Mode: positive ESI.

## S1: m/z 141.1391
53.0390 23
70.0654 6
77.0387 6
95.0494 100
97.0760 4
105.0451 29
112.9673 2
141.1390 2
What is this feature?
Likely formula C8H16N2 ([M+H]+, ion C8H17N2+). Much of the strong signal is not assigned to this ion. The spectrum may be mixed. RT 10.4 min. Energy setting: 30.

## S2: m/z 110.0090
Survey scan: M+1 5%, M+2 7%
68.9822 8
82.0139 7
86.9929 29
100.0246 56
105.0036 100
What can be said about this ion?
Probably not a sample metabolite as such: magnesium adduct ion, MgC3H4NO2+. RT 10.3 min. Energy setting: 30.

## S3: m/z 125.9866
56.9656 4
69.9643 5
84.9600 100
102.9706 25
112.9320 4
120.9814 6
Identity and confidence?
Probably not a sample metabolite as such: calcium adduct ion, CaC3H4NO2+. RT 10.3 min. Energy setting: 30.

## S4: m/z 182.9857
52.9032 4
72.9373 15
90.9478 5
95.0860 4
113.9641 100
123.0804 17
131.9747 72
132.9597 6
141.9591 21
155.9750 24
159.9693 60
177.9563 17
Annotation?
Reads as inorganic or metal-containing ion. RT 10.4 min. Energy setting: 30.

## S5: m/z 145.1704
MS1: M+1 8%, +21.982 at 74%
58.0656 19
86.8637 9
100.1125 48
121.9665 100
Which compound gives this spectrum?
Tentative composition C8H21N2+. Much of the strong signal is not assigned to this ion. RT 10.4 min. Energy setting: 30.

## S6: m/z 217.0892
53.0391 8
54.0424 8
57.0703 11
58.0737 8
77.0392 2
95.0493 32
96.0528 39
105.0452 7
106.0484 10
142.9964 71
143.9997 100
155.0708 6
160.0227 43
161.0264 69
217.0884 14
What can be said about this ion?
Probably not a sample metabolite as such: magnesium adduct ion, MgC4H16N3O4Na+. RT 10.3 min. Energy setting: 30.

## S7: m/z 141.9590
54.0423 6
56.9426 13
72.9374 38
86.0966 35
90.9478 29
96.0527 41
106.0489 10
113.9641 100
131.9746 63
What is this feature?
Reads as inorganic or metal-containing ion. RT 10.4 min. Energy setting: 30.

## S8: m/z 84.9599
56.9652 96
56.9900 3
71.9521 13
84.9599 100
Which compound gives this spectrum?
Reads as inorganic or metal-containing ion. A better scan would help confirm this. RT 10.3 min. Energy setting: 30.

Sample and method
Mass spectrometer: Thermo Q Exactive Plus Orbitrap
Study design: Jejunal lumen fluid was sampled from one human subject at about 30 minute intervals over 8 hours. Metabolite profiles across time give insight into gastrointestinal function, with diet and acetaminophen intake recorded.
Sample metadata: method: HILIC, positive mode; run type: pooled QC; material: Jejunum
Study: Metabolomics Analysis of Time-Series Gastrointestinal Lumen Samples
